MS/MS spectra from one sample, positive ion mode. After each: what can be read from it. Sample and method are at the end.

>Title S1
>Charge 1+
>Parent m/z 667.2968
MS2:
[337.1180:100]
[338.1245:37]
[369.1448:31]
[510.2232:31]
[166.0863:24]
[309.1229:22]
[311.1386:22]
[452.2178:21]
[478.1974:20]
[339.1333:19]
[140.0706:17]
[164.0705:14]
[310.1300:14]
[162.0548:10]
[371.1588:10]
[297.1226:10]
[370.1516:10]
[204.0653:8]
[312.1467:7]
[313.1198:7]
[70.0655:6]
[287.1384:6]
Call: Likely formula C34H42N4O10 ([M+H]+, ion C34H43N4O10+). Estimated probability 0.70. Eluted at 3.2 min.

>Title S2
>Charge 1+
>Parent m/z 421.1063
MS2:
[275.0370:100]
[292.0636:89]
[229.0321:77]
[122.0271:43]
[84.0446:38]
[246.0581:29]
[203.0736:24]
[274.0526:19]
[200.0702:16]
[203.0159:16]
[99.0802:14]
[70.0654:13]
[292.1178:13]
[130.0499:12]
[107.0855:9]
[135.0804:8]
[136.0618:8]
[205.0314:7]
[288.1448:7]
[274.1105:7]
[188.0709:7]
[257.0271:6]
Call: Likely formula C19H20N2O7S ([M+H]+, ion C19H21N2O7S+). Class: Carboxylic acids and derivatives. Estimated probability 0.85. Eluted at 3.2 min.
Chance of each structure for C19H20N2O7S [M+H]+: CC1=C(SCC(NC(=O)CCC(N)C(=O)O)C(=O)O)C(=O)c2ccccc2C1=O (in silico), p=0.15; NC(CCC(=O)SCC(N=Cc1cc(O)c2ccccc2c1O)C(=O)O)C(=O)O (in silico), p=0.03; NC(CCC(=O)NC(CSCC1=CC(=O)c2ccccc2C1=O)C(=O)O)C(=O)O (in silico), p=0.03; something else, p=0.79

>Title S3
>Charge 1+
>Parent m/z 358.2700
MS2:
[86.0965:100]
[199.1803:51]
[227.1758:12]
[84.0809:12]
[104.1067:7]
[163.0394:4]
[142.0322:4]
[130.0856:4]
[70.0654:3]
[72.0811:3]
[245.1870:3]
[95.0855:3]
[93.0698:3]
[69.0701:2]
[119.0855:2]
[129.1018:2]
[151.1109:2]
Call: Likely formula C18H35N3O4 ([M+H]+, ion C18H36N3O4+). Estimated probability 0.96. Eluted at 3.2 min.
Chance of each structure for C18H35N3O4 [M+H]+: Leu-leu-leu, CC(C)CC(N)C(=O)NC(CC(C)C)C(=O)NC(CC(C)C)C(=O)O, p=0.15; Ile-Ile-Ile, CCC(C)C(N)C(=O)NC(C(=O)NC(C(=O)O)C(C)CC)C(C)CC, p=0.04; something else, p=0.81

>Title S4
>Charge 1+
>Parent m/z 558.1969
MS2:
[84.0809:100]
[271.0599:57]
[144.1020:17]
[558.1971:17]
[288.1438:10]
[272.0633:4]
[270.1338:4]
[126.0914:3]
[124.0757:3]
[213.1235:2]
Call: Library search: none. No confident formula. Low-mass fragments fit 144.1020 C7H14NO2+, 84.0809 C5H10N+. Commonly read as 84.0809 (lysine or pipecolate immonium), though other structures fit. Eluted at 3.2 min.

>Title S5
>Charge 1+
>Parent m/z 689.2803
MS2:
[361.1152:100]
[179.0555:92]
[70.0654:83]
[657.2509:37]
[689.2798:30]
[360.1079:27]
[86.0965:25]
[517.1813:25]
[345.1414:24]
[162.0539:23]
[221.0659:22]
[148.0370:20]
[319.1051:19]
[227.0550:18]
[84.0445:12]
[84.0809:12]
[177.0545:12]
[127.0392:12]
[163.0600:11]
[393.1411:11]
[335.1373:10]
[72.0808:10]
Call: Best ion formula, uncertain: C34H42N4NaO10+. This ion alone may not settle the call. Estimated probability 0.70. Eluted at 3.2 min.

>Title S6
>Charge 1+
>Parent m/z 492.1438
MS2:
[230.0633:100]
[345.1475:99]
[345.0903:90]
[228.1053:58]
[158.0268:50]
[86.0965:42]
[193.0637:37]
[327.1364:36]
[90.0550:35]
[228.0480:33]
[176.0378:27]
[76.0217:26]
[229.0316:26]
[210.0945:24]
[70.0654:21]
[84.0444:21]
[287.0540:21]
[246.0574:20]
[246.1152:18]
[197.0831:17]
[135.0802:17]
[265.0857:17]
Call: Reads as metal adduct ion. Estimated probability 0.52. Eluted at 3.2 min.

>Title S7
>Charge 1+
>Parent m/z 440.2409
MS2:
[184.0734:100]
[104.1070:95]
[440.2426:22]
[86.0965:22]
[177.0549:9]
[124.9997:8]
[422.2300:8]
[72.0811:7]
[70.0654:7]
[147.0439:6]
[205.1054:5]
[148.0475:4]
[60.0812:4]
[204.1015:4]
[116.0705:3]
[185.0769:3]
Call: Fragment formulas: 184.0734 C5H15NO4P+, 177.0549 C10H9O3+, 104.1070 C5H14NO+, 86.0965 C5H12N+. A weak lead: PC 11:0, C19H38NO8P, [M+H]+. Estimated probability 0.92. Eluted at 3.2 min.

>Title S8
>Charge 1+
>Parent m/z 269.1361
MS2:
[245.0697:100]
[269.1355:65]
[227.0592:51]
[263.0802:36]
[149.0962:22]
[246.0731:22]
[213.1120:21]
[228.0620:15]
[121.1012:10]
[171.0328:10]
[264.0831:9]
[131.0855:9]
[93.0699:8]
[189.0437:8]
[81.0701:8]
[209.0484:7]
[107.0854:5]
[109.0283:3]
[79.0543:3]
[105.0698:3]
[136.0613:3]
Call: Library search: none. No confident formula. Low-mass fragments fit 131.0855 C10H11+, 93.0699 C7H9+, 81.0701 C6H9+. Eluted at 3.2 min.

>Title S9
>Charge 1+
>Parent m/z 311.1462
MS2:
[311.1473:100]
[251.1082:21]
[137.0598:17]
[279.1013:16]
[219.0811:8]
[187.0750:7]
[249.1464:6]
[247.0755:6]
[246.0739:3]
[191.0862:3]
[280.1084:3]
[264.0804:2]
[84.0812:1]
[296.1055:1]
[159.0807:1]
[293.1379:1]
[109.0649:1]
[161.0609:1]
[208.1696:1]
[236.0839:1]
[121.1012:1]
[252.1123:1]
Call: Likely formula C14H24O6 ([M+Na]+, ion C14H24NaO6+). Eluted at 3.2 min.

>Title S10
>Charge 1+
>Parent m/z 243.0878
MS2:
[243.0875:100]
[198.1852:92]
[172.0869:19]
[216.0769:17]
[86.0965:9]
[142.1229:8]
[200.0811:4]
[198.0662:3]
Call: Likely lumichrome, Cc1cc2nc3[nH]c(=O)[nH]c(=O)c3nc2cc1C (C12H10N4O2, [M+H]+). Eluted at 3.3 min.

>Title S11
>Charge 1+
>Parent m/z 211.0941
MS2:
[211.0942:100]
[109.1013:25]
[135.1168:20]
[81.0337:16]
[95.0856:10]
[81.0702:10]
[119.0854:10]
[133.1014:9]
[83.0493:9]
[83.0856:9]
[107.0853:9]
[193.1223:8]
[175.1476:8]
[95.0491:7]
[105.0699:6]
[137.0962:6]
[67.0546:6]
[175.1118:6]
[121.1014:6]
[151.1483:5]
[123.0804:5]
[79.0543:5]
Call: Likely formula C9H16O4 ([M+Na]+, ion C9H16NaO4+). Estimated probability 0.81. Eluted at 3.3 min.
Chance of each structure for C9H16O4 [M+Na]+: Azelaic acid, O=C(O)CCCCCCCC(=O)O, p=0.11; 4,6-dihydroxy-3,5,7-trimethyloxepan-2-one, CC1OC(=O)C(C)C(O)C(C)C1O, p=0.04; something else, p=0.85

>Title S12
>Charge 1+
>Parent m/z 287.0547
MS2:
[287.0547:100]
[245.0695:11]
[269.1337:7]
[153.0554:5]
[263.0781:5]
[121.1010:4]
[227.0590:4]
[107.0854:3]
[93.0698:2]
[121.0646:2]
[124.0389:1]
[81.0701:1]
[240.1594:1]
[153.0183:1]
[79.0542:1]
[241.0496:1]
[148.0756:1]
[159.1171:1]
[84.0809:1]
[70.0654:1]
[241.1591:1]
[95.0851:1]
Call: Best ion formula, uncertain: C15H11O6+. May be an in-source fragment. Eluted at 3.3 min.

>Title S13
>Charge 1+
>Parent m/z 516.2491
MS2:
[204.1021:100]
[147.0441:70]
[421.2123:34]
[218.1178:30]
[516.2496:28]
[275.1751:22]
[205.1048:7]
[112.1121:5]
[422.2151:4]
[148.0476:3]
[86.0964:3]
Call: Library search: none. Formula candidates: C30H34N3O5+ (score 0.33, explains 94%). Low-mass fragments fit 112.1121 C7H14N+. Eluted at 3.3 min.

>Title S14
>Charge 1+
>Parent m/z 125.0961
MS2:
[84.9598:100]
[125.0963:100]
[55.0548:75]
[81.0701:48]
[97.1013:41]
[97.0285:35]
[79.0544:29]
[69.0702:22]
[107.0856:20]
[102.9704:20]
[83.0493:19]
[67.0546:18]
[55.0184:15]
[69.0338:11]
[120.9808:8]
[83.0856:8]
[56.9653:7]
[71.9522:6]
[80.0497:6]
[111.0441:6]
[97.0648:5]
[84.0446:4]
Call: Ion formula C8H13O+; adduct and structure open. Estimated probability 1.00. Eluted at 3.3 min.

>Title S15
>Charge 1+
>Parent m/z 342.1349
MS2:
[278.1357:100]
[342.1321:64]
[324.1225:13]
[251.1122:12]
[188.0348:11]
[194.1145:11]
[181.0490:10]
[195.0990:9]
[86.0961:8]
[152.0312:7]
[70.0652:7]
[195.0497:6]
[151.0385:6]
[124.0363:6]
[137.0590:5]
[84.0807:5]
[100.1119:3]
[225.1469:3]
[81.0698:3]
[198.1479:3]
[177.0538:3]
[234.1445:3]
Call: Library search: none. Formula candidates: C14H25NNaO5S+ (score 0.20, explains 100%). Low-mass fragments fit 86.0961 C5H12N+, 84.0807 C5H10N+, 70.0652 C4H8N+. Eluted at 3.3 min.

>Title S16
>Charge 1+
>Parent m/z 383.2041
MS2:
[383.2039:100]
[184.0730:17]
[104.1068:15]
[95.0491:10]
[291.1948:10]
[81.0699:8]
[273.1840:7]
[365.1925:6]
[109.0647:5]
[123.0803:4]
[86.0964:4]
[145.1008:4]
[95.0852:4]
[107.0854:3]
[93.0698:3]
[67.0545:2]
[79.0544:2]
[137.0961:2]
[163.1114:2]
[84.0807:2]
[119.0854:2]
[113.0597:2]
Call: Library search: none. Formula candidates: C14H32N4O6P+ (score 0.15, explains 95%). Low-mass fragments fit 123.0803 C8H11O+, 109.0647 C7H9O+, 104.1068 C5H14NO+, 95.0491 C6H7O+, 81.0699 C6H9+. Commonly read as 104.1068 (choline), though other structures fit. Eluted at 3.3 min.

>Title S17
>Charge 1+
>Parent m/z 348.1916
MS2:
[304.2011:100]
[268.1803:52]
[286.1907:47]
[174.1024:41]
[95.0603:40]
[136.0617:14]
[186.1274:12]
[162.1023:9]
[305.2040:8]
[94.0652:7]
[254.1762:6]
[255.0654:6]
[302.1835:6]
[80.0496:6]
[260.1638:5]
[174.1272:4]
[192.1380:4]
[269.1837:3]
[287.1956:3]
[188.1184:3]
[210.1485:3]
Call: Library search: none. Formula candidates: C18H26N3O4+ (score 0.88, explains 76%). If right, neutral C18H25N3O4, [M+H]+. Losses from the precursor: CO2 to 304.2011. Low-mass fragments fit 174.1024 C10H12N3+, 162.1023 C9H12N3+, 95.0603 C5H7N2+, 94.0652 C6H8N+. Eluted at 3.3 min.

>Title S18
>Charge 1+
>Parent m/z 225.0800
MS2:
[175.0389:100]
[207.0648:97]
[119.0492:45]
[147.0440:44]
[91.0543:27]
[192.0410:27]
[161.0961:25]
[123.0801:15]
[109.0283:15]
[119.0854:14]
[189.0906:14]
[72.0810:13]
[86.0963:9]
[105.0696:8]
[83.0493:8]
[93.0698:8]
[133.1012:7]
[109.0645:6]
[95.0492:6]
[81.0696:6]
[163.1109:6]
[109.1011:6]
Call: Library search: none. No confident formula. Low-mass fragments fit 119.0854 C9H11+, 105.0696 C8H9+, 91.0543 C7H7+, 86.0963 C5H12N+, 72.0810 C4H10N+. Commonly read as 91.0543 (benzyl or tropylium), though other structures fit. Eluted at 3.3 min.

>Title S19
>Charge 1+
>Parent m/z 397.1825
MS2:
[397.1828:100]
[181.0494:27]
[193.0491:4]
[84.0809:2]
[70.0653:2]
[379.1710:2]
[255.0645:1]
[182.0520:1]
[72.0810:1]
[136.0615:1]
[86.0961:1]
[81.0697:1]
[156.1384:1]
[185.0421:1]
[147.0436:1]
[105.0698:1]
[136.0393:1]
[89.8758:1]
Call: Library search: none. No confident formula. Low-mass fragments fit 84.0809 C5H10N+, 70.0653 C4H8N+. Eluted at 3.4 min.

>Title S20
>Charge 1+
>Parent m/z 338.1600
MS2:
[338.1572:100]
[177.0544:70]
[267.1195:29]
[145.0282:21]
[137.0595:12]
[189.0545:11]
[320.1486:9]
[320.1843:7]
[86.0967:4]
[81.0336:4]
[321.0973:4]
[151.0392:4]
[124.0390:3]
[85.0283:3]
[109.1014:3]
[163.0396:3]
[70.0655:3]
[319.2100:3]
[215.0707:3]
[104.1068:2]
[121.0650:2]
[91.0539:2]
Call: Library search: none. No confident formula. Losses from the precursor: H2O to 320.1486. Low-mass fragments fit 86.0967 C5H12N+, 81.0336 C5H5O+. Eluted at 3.4 min.

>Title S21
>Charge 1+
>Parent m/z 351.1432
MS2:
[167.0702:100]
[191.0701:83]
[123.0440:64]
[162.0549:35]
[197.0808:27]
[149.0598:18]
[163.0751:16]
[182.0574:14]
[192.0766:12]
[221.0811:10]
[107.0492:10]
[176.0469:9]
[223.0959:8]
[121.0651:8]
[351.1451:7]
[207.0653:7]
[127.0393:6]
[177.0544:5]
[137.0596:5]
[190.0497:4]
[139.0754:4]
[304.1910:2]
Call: Fragments: 197.0808 C10H13O4+, 191.0701 C11H11O3+, 167.0702 C9H11O3+, 123.0440 C7H7O2+. Likely formula C18H22O7 ([M+H]+, ion C18H23O7+). Estimated probability 0.90. Eluted at 3.4 min.

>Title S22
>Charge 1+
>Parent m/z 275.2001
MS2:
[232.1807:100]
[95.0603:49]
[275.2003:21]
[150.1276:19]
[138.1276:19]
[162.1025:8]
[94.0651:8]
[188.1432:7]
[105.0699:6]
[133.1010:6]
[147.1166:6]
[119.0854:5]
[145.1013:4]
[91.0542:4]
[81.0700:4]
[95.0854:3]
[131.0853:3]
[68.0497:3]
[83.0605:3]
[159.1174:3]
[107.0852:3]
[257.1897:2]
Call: Fragments: 147.1166 C11H15+, 133.1010 C10H13+, 119.0854 C9H11+, 105.0699 C8H9+. Best ion formula, uncertain: C18H27O2+. Eluted at 3.4 min.

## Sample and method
Source given for the study: C57BL/6N
MS platform: Q Exactive
Sample metadata: material: control food; method: C18 reverse phase, positive mode, Q Exactive; time: pre sleep deprivation; extract: methanol-water (1:1); latitude and longitude as deposited: 42.06 N, 87.67 W
Title: ONR Primary - Stool
